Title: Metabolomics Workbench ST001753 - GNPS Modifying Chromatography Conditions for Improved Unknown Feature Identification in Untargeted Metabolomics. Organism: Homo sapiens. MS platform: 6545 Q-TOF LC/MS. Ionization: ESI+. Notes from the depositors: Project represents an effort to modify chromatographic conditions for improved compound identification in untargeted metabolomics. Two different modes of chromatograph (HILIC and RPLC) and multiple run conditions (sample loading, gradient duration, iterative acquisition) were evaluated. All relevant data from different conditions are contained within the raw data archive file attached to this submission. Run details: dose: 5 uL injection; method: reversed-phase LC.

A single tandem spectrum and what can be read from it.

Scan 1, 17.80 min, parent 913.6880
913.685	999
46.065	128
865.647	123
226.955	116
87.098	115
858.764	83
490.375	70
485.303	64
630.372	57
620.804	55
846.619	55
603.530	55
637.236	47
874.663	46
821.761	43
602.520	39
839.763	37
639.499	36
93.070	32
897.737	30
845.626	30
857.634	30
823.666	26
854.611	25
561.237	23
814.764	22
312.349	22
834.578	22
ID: Losses from the precursor: C3H9N to 854.611, C5H8 to 845.626. Fragments with one fitting formula: 93.070 C7H9+, 46.065 C2H8N+.
